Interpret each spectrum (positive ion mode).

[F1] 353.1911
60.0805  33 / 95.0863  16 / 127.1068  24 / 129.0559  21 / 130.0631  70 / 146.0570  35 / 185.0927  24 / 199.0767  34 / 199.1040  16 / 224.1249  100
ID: Small ions: 95.0863 C7H11+, 60.0805 C3H10N+. No confident formula. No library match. Eluted at 905 s.

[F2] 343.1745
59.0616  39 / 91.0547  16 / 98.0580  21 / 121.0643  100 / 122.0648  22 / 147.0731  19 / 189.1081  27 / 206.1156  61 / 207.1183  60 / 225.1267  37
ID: Small ions: 59.0616 C2H7N2+. No confident formula. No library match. Eluted at 906 s.

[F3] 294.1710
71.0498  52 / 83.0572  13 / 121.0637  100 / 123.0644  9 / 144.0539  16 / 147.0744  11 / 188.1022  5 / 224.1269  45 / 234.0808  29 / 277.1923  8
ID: Best ion formula, uncertain: C16H24NO4+. Eluted at 910 s.

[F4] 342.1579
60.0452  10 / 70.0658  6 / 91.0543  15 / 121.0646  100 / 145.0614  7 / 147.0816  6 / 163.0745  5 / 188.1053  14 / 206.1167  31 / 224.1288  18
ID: Small ions: 70.0658 C4H8N+, 60.0452 C2H6NO+. No confident formula. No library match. Eluted at 911 s.

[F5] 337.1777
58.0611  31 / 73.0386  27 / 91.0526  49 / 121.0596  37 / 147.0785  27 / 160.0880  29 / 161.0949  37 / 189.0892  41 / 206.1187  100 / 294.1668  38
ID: Small ions: 73.0386 C2H5N2O+. No confident formula. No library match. Eluted at 926 s.

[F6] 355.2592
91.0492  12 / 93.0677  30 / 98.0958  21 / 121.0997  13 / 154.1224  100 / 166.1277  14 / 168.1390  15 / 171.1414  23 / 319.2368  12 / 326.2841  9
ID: Losses from the precursor: 2 H2O to 319.2368. Small ions: 98.0958 C6H12N+. Candidate ion formulas, none certain: C19H35N2O4+ 0.56. The first would be C19H34N2O4 as [M+H]+. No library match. Eluted at 926 s.

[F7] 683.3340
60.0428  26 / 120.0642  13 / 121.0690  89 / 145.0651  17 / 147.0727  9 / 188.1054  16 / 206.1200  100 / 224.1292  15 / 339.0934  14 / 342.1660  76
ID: Small ions: 120.0642 C4H10NO3+, 60.0428 C2H6NO+. No confident formula. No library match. Eluted at 927 s.

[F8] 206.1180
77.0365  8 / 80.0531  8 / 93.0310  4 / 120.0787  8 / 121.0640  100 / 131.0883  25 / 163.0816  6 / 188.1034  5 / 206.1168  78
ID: Best ion formula, uncertain: C12H16NO2+. Eluted at 928 s.

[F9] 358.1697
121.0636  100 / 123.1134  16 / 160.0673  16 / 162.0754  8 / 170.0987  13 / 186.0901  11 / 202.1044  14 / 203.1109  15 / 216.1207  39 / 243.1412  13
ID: No confident formula. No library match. Eluted at 934 s.

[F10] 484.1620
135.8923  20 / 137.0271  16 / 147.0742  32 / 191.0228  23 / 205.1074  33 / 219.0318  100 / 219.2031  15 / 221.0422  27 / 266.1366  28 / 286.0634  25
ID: No confident formula. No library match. Eluted at 936 s.

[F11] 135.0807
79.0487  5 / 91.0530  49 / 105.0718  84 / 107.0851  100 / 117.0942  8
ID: Losses from the precursor: CO to 107.0851. C9H11O+; most likely C9H10O as [M+H]+. No structure assigned. Eluted at 946 s.
Candidates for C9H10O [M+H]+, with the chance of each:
Cinnamic alcohol, OCC=Cc1ccccc1 25%
6,6-dimethylhepta-2,4-diynal, CC(C)(C)C#CC#CC=O 3%
other 72%

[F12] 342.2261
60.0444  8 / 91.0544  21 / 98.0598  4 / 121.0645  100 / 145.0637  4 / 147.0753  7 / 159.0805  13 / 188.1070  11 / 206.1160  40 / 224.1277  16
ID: Small ions: 60.0444 C2H6NO+. No confident formula. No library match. Eluted at 955 s.

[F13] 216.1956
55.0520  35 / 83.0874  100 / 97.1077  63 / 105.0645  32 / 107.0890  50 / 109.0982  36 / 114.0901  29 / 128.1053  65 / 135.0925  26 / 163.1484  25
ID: Best ion formula, uncertain: C12H26NO2+. Eluted at 955 s.

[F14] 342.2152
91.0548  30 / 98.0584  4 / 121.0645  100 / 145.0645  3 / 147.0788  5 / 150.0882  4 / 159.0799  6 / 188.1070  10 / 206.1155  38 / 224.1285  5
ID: No confident formula. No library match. Eluted at 960 s.

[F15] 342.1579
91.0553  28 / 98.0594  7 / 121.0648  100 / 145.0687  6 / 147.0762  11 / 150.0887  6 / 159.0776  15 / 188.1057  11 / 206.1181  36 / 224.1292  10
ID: No confident formula. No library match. Eluted at 966 s.

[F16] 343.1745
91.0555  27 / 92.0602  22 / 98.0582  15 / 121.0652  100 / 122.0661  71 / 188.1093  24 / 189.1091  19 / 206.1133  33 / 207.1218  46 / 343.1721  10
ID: C15H28NaO7+; most likely C15H28O7 as [M+Na]+. No structure assigned. This ion alone may not settle the call. Eluted at 970 s.

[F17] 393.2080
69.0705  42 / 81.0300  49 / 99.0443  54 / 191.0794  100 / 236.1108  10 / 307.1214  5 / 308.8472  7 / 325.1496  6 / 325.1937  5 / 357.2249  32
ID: Small ions: 69.0705 C5H9+. No confident formula. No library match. Eluted at 980 s.

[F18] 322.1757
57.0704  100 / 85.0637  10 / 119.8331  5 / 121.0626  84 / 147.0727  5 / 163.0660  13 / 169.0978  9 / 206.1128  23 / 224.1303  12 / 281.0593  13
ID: Small ions: 57.0704 C4H9+. Candidate ion formulas, none certain: C16H24N3O4+ 0.38. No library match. Eluted at 990 s.

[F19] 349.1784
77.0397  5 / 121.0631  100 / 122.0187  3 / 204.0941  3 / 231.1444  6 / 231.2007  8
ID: Candidate ion formulas, none certain: C15H29N2O5S+ 0.10. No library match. Eluted at 996 s.

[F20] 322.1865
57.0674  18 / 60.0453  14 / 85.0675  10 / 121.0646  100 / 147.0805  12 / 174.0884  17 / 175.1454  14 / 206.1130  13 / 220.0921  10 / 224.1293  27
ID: Small ions: 60.0453 C2H6NO+. Candidate ion formulas, none certain: C14H28NO7+ 0.46. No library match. Eluted at 1000 s.

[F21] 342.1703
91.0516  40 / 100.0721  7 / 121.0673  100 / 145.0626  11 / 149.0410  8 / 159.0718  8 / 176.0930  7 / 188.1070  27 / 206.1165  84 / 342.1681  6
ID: Best ion formula, uncertain: C20H24NO4+. This scan alone may not settle the call. Much of the strong signal is not assigned to this ion. Eluted at 1008 s.

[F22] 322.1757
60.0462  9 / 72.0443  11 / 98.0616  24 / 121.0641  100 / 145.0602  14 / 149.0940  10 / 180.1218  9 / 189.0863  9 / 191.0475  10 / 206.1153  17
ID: Small ions: 72.0443 C3H6NO+, 60.0462 C2H6NO+. Candidate ion formulas, none certain: C16H24N3O4+ 0.32. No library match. Eluted at 1019 s.

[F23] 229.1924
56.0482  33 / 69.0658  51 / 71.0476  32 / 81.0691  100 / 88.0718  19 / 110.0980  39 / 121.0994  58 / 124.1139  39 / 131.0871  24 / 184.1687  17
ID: Small ions: 124.1139 C8H14N+, 110.0980 C7H12N+, 56.0482 C3H6N+. No confident formula. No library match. Eluted at 1020 s.

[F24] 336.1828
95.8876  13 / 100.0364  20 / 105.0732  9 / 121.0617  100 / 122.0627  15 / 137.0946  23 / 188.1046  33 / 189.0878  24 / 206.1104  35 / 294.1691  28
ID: No confident formula. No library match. Eluted at 1023 s.

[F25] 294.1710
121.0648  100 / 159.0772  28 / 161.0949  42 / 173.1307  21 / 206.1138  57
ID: Best ion formula, uncertain: C16H24NO4+. Eluted at 1025 s.

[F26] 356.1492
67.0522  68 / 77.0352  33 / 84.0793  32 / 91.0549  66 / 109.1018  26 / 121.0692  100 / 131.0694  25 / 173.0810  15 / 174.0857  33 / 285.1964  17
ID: Small ions: 109.1018 C8H13+, 84.0793 C5H10N+. Often a marker: 84.0793 (lysine or pipecolate immonium); isomers are possible. No confident formula. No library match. Eluted at 1039 s.

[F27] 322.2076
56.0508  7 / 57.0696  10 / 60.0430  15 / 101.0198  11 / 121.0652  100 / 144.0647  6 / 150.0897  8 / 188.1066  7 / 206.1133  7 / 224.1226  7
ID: Small ions: 60.0430 C2H6NO+, 57.0696 C4H9+, 56.0508 C3H6N+. No confident formula. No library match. Eluted at 1040 s.

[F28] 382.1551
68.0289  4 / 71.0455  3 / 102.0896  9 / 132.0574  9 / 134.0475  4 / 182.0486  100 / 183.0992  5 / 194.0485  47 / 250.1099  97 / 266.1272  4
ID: Losses from the precursor: C5H8O4 to 250.1099. C16H24N5O4S+; most likely C16H23N5O4S as [M+H]+. No structure assigned. Eluted at 1042 s.
Candidates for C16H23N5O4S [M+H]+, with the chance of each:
CSc1nc(NCC=C(C)C)c2ncn(C3OC(CO)C(O)C3O)c2n1 12%
C=C(C)CCNc1nc(SC)nc2c1ncn2C1OC(CO)C(O)C1O 12%
CSc1nc(NC=CC(C)C)c2ncn(C3OC(CO)C(O)C3O)c2n1 3%
other 73%

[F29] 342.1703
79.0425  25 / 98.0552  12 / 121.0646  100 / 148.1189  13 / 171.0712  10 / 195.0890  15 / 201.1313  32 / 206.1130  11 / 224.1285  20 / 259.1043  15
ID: Best ion formula, uncertain: C20H24NO4+. Eluted at 1044 s.

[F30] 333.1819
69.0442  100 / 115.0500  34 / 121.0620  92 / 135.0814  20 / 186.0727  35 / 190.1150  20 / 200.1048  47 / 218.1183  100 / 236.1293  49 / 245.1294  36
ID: Best ion formula, uncertain: C18H25N2O4+. Eluted at 1050 s.

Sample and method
Sample origin: Streptomyces sp.
Acquired on: 6530A Q-TOF LC/MS
Run details: latitude and longitude as deposited: 26.59 N, 102.03 W; strain: CC228A
Title: Mexican Actinobacterial Isolates
Tags: Streptomyces, Nocardia, Natural products
